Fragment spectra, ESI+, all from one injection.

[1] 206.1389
156.0657		100.0
114.0551		69.4
206.1388		66.1 <C9H20NO4+ precursor>
99.0442		45.6 <C5H7O2+>
118.0864		41.0 <C5H12NO2+ loss of C4H8O2>
174.1127		26.5 <C8H16NO3+ loss of CH4O>
97.0286		22.4 <C5H5O2+>
174.0766		16.6
126.0551		16.3 <C6H8NO2+ loss of C3H12O2>
98.0602		14.4 <C5H8NO+>
97.0649		13.9 <C6H9O+>
132.1021		13.4 <C6H14NO2+ loss of C3H6O2>
113.0598		12.6 <C6H9O2+ loss of C3H11NO2>
88.0759		10.9 <C4H10NO+>
112.0759		10.4 <C6H10NO+ loss of C3H10O3>
86.0603		10.4 <C4H8NO+>
96.0445		7.9 <C5H6NO+>
84.0446		7.6 <C4H6NO+>
142.0865		6.8 <C7H12NO2+ loss of C2H8O2>
156.1014		6.1 <C8H14NO2+ loss of CH6O2>
128.0708		4.9 <C6H10NO2+ loss of C3H10O2>
100.0758		4.7 <C5H10NO+>
84.0810		4.6 <C5H10N+>
114.0915		4.4 <C6H12NO+ loss of C3H8O3>
111.0441		3.8
146.0812		3.6
102.0551		3.4
85.0286		3.0
-> The ion is C9H20NO4+. Confidence 0.94. Retention time: 1.0 min.

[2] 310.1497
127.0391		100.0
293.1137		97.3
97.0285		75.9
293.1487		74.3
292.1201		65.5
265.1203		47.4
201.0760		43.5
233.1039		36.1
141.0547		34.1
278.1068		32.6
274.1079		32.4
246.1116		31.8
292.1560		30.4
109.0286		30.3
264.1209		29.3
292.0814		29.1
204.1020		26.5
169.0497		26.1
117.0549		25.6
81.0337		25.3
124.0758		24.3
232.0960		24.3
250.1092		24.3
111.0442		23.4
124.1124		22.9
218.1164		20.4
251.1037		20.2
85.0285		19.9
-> The ion is C12H24NO8+. A better scan would help confirm this. Retention time: 2.6 min.

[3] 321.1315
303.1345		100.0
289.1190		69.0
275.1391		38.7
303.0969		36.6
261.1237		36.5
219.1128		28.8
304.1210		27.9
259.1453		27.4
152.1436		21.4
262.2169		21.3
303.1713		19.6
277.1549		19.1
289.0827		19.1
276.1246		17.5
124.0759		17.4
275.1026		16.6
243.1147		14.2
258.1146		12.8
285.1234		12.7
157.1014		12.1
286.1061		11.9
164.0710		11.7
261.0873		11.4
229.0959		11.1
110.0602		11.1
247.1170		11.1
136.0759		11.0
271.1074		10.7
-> Fragments with one fitting formula: 157.1014 C12H13+, 136.0759 C8H10NO+, 124.0759 C7H10NO+, 110.0602 C6H8NO+. Retention time: 2.9 min.

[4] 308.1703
276.1445		100.0 <C12H22NO6+ loss of CH4O>
291.1337		92.6
134.0813		72.2
99.0442		55.2 <C5H7O2+>
125.0599		48.9 <C7H9O2+>
97.0649		48.2 <C6H9O+>
258.1340		29.8 <C12H20NO5+ loss of CH6O2>
290.1065		21.8
111.0442		21.2 <C6H7O2+>
170.0811		20.1
98.0599		17.9
110.0602		16.0
126.0552		15.4
291.0988		14.3
290.1452		13.7
144.0654		13.5
84.0444		13.0
116.0705		12.8
138.0553		12.8
83.0494		12.4 <C5H7O+>
124.0758		12.4
128.0710		12.1
143.0702		11.8 <C7H11O3+>
198.1125		11.7 <C10H16NO3+>
142.0866		11.4
184.0968		11.2
152.0708		10.4 <C8H10NO2+>
276.1085		10.4
-> Best ion formula, uncertain: C13H26NO7+. This spectrum alone may not be enough to confirm it. Confidence 0.53. Retention time: 1.6 min.

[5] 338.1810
306.1548		100.0 <C13H24NO7+ loss of CH4O>
130.0864		46.6 <C6H12NO2+>
321.1084		42.7
288.1450		25.5 <C13H22NO6+ loss of CH6O2>
320.1215		18.6
144.1020		18.2 <C7H14NO2+>
88.0760		17.3 <C4H10NO+>
321.1443		15.7
124.0762		14.5 <C7H10NO+>
274.1296		14.3 <C12H20NO6+ loss of C2H8O2>
293.1129		14.0
98.0601		13.4 <C5H8NO+>
204.1237		11.9 <C9H18NO4+>
306.1183		11.9
87.0442		11.8 <C4H7O2+>
111.0441		11.0 <C6H7O2+>
160.0970		10.3 <C7H14NO3+>
134.0602		10.2 <C8H8NO+>
256.1185		9.6 <C12H18NO5+ loss of C2H10O3>
84.0447		9.3 <C4H6NO+>
168.0654		8.6 <C8H10NO3+>
293.1490		8.5
116.0708		8.4 <C5H10NO2+>
110.0602		8.1 <C6H8NO+>
275.1021		7.9
135.0444		7.9 <C8H7O2+>
138.0548		7.5 <C7H8NO2+>
112.0758		7.4 <C6H10NO+>
-> Ion C14H28NO8+, likely [M+H]+ of C14H27NO8; structure open. Confidence 0.84. Retention time: 1.6 min.

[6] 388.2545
89.0599		100.0 <C4H9O2+ (piece *CCOCCO)>
133.0861		69.7 <C6H13O3+ (piece *CCOCCOCCO)>
239.1536		23.4
353.1326		22.3
335.1212		19.8
371.2393		18.7
177.1124		16.5 <C8H17O4+ (piece *CCOCCOCCOCCO)>
353.0940		13.8
289.1142		13.5
307.1255		11.8
307.0883		10.5
317.1097		9.1
371.1368		9.1
335.0824		8.3
325.0991		7.7
261.1176		7.7
325.1369		7.4
289.0776		6.8
243.1065		6.4
261.0771		5.8
87.0444		5.7 <C4H7O2+>
335.1538		5.6
275.0973		5.6
271.1028		5.5
317.1466		5.1
293.1095		5.0
353.1607		4.9
201.0912		4.7 <C13H13O2+>
-> [M+NH4]+ of C16H34O9, probably Octaethylene glycol, OCCOCCOCCOCCOCCOCCOCCOCCO. Confidence 0.85. Retention time: 2.7 min.
Possible structures for C16H34O9 [M+NH4]+ (probability): Octaethylene glycol, OCCOCCOCCOCCOCCOCCOCCOCCO, p=85%; something else, p=15%

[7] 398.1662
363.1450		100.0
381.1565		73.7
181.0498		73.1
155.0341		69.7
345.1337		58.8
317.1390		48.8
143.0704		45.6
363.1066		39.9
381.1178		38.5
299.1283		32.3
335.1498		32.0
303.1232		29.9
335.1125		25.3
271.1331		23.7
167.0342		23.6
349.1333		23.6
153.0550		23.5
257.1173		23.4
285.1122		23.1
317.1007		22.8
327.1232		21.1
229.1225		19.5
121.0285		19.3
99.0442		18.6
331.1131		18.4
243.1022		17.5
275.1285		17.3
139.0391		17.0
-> Best ion formula, uncertain: C15H28NO11+. Much of the strong signal is not assigned to this ion. Retention time: 4.3 min.

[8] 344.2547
86.0966		100.0 <C5H12N+>
199.1806		52.6 <C11H23N2O+>
148.1122		37.6 <C10H14N+>
309.1336		24.0
227.1757		23.4 <C12H23N2O2+>
309.0972		16.9
291.1230		15.1
327.1448		13.7
231.1705		13.0 <C11H23N2O3+>
263.1282		12.6
327.1081		11.6
281.1026		9.8
245.1173		8.8
263.0919		7.9
203.1069		7.2
89.0599		7.0
231.1018		6.1
235.0969		6.1
217.1230		6.0
281.1385		6.0
249.1125		5.9
133.0861		5.5
291.0870		5.4
189.0910		5.1 <C12H13O2+>
221.0812		4.8
249.0758		4.7
217.0869		4.6
273.1126		4.4
-> Ion C17H34N3O4+, likely [M+H]+ of C17H33N3O4; structure open. Confidence 0.79. Retention time: 4.0 min.
Possible structures for C17H33N3O4 [M+H]+ (probability): Leu-Leu-Val, CC(C)CC(N)C(=O)NC(CC(C)C)C(=O)NC(C(=O)O)C(C)C, p=13%; Ile-Ile-Val, CCC(C)C(N)C(=O)NC(C(=O)NC(C(=O)O)C(C)C)C(C)CC, p=7%; Leu-Ile-Val, CCC(C)C(NC(=O)C(N)CC(C)C)C(=O)NC(C(=O)O)C(C)C, p=6%; Ile-Leu-Val, CCC(C)C(N)C(=O)NC(CC(C)C)C(=O)NC(C(=O)O)C(C)C, p=5%; CCCC(NC(=O)C(NC(=O)C(N)CC(C)C)C(C)CC)C(=O)O (in silico), p=3%; something else, p=66%

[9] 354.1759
322.1498		100.0 <C13H24NO8+ loss of CH4O>
146.0813		82.5 <C6H12NO3+>
337.1392		36.0
304.1393		29.3 <C13H22NO7+ loss of CH6O2>
337.1013		29.0
87.0442		25.6 <C4H7O2+>
336.1111		20.8
114.0550		17.4 <C5H8NO2+>
309.1451		17.3
319.1252		15.0
336.1495		11.2
111.0441		10.3 <C6H7O2+>
309.1102		8.8
124.0759		8.6 <C7H10NO+>
318.1006		8.3
99.0441		7.7 <C5H7O2+>
152.0707		7.5 <C8H10NO2+>
319.0893		7.3
308.1191		7.3
248.0931		7.3
110.0604		7.3 <C6H8NO+>
169.0497		7.0 <C8H9O4+>
98.0602		6.9 <C5H8NO+>
291.1325		6.9
97.0285		6.5 <C5H5O2+>
85.0285		6.5 <C4H5O2+>
96.0445		6.4 <C5H6NO+>
178.0863		5.9 <C10H12NO2+>
-> Ion C14H28NO9+, likely [M+H]+ of C14H27NO9; structure open. Confidence 0.90. Retention time: 1.8 min.

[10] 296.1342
215.0553		100.0 <C9H11O6+ loss of C2H11NO2>
197.0447		95.6 <C9H9O5+ loss of C2H13NO3>
169.0498		62.6 <C8H9O4+>
229.0711		47.9 <C10H13O6+ loss of CH9NO2>
139.0392		34.6 <C7H7O3+>
247.0816		21.3 <C10H15O7+ loss of CH7NO>
141.0548		16.2 <C7H9O3+>
127.0391		16.0 <C6H7O3+>
279.1341		14.5
278.1031		12.9
211.0604		10.7 <C10H11O5+ loss of CH11NO3>
278.1400		9.6
250.1080		7.2
111.0442		6.5 <C6H7O2+>
137.0237		6.1 <C7H5O3+>
179.0340		5.8 <C9H7O4+>
155.0341		5.7 <C7H7O4+>
222.1487		5.7
278.1759		5.1
264.1224		5.0
264.0832		4.5
232.0968		4.4
218.0810		4.4
173.0811		4.4 <C8H13O4+>
75.0444		4.4 <C3H7O2+>
260.1281		4.2
236.0902		4.2
151.0393		4.1 <C8H7O3+>
-> Ion C11H22NO8+, likely [M+NH4]+ of C11H18O8; structure open. Confidence 0.90. Retention time: 3.2 min.

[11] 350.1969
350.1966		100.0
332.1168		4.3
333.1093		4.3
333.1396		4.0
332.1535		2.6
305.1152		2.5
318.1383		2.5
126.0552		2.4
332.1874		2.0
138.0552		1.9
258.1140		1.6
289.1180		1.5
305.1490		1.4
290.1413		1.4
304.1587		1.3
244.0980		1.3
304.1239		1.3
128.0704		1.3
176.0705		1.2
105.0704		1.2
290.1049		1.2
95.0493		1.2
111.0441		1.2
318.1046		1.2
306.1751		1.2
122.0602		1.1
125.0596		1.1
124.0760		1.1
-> Best ion formula, uncertain: C19H28NO5+. A better scan would help confirm this. Retention time: 0.8 min.

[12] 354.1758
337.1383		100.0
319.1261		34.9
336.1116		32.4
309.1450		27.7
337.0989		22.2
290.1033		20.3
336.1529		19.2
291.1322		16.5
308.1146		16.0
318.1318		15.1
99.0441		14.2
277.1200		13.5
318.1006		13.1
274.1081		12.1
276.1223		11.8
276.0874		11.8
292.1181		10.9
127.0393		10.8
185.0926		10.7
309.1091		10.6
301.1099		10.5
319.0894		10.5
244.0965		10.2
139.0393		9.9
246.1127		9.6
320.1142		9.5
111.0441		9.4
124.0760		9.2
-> Fragments with one fitting formula: 139.0393 C7H7O3+, 127.0393 C6H7O3+, 124.0760 C7H10NO+, 111.0441 C6H7O2+, 99.0441 C5H7O2+. Retention time: 2.5 min.

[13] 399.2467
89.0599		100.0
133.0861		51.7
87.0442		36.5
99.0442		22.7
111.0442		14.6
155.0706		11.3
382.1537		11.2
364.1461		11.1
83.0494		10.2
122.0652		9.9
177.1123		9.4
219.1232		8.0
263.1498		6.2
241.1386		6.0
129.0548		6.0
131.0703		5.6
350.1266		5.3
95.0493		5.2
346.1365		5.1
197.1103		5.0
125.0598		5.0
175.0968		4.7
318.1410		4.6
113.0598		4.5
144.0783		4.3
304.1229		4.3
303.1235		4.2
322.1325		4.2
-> Fragments with one fitting formula: 155.0706 C8H11O3+, 133.0861 C6H13O3+, 131.0703 C6H11O3+, 129.0548 C6H9O3+, 111.0442 C6H7O2+, 99.0442 C5H7O2+, 95.0493 C6H7O+, 89.0599 C4H9O2+, 87.0442 C4H7O2+, 83.0494 C5H7O+. Retention time: 4.7 min.

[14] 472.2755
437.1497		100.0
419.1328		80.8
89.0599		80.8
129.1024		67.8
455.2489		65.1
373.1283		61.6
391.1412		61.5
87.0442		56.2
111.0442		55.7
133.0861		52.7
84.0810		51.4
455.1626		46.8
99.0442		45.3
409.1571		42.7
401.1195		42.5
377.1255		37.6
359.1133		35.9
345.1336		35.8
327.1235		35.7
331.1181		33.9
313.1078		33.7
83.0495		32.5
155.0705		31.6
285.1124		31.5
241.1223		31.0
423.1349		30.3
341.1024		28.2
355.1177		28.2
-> The ion is C20H42NO11+. Much of the strong signal is not assigned to this ion. Retention time: 3.7 min.

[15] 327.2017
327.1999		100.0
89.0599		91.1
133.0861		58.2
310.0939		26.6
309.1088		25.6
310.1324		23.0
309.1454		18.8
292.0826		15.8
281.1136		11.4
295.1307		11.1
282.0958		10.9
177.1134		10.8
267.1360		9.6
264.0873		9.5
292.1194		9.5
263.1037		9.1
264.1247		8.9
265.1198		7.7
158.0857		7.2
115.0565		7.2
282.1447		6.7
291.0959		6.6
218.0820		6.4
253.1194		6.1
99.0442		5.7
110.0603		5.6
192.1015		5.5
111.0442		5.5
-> [M+H]+ of C14H30O8; best candidate, uncertain: heptaethylene glycol, OCCOCCOCCOCCOCCOCCOCCO. Retention time: 0.8 min.

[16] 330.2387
185.1651		100.0 <C10H21N2O+>
86.0966		91.1 <C5H12N+>
213.1601		42.9 <C11H21N2O2+>
295.1184		18.9
313.1288		15.2
231.1707		11.3 <C11H23N2O3+ loss of C5H9NO>
249.1127		11.1
277.1076		10.1
117.0548		7.6 <C5H9O3+>
267.1232		6.9
295.0822		5.8
231.1021		5.7
217.1551		5.1 <C10H21N2O3+>
256.1552		4.7 <C13H22NO4+ loss of C3H10N2>
203.1066		4.7
235.0964		4.6
313.0921		4.0
189.0914		3.9
217.0864		3.9
119.0591		3.8
118.0865		3.7
89.0598		3.6
267.0868		3.5
259.0966		3.2
277.1436		3.0
207.1020		3.0
249.0760		3.0
161.0959		2.9
-> [M+H]+ of C16H31N3O4; a weak lead is Ile-Val-Val, CCC(C)C(N)C(=O)NC(C(=O)NC(C(=O)O)C(C)C)C(C)C or something close to it. Confidence 0.50. Retention time: 3.5 min.

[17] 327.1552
89.0599		100.0 <C4H9O2+>
133.0861		57.3 <C6H13O3+>
327.1597		14.0
177.1124		9.2 <C8H17O4+>
310.1267		8.7
309.1454		4.8 <C15H21N2O5+ loss of H2O>
309.1077		3.6
292.1196		3.3
295.1297		3.3
87.0442		2.7
264.1226		2.4
180.1021		2.2
283.1756		2.1
-> Best ion formula, uncertain: C15H23N2O6+. Confidence 0.60. Retention time: 2.8 min.

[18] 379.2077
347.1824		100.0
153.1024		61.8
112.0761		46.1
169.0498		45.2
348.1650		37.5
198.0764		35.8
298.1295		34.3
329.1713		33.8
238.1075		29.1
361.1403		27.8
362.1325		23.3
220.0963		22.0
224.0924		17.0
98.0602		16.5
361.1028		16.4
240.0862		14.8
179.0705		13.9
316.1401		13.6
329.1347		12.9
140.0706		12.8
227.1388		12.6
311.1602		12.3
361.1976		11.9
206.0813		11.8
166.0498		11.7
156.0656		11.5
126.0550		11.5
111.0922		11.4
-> Losses from the precursor: H2O to 361.1976, CH5N to 348.1650, CH4O to 347.1824. Formula candidates: C16H31N2O8+ (score 0.84, explains 66%). Top candidate: [M+H]+ of C16H30N2O8. Under C16H31N2O8+: assigned ions: 361.1976 C16H29N2O7+, 348.1650 C15H26NO8+, 347.1824 C15H27N2O7+, 329.1713 C15H25N2O6+, 316.1401 C14H22NO7+, 311.1602 C15H23N2O5+, 298.1295 C14H20NO6+, 227.1388 C11H19N2O3+, 206.0813 C11H12NO3+, 198.0764 C9H12NO4+, 179.0705 C10H11O3+, 169.0498 C8H9O4+, 166.0498 C8H8NO3+, 156.0656 C7H10NO3+, 153.1024 C8H13N2O+, 140.0706 C7H10NO2+, 126.0550 C6H8NO2+, 112.0761 C6H10NO+, 111.0922 C6H11N2+, 98.0602 C5H8NO+. Retention time: 1.1 min.

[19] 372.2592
89.0599		100.0 <C4H9O2+>
133.0861		93.7 <C6H13O3+>
327.2018		74.4 <C14H31O8+ loss of C2H7N>
337.1297		41.0
337.0925		33.2
319.1184		30.5
355.1418		23.6
355.1042		21.4
291.1230		20.6
177.1126		19.3 <C8H17O4+>
309.0980		18.9
273.1125		18.6
319.0816		16.8
291.0869		16.8
195.1235		15.4 <C8H19O5+>
354.1190		12.2
309.1349		11.6
301.1077		11.4
239.1497		10.0 <C10H23O6+>
263.0921		9.6
231.1010		8.7
245.1180		8.6
227.1072		8.6
245.0810		8.5
319.1551		8.1
217.0863		8.0
259.0960		7.5
273.0763		7.4
-> Ion C16H38NO8+, likely [M+NH4]+ of C16H34O8; structure open. Likely class: Organooxygen compounds. A better scan would help confirm this. Confidence 0.88. Retention time: 2.9 min.

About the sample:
Source given for the study: Ocean Environmental Samples
Acquired on: Q Exactive
Method: Q Exactive LC-MS
Data set: 220420 PlumesBlooms EnvMetabOrbi
Keywords: Ocean
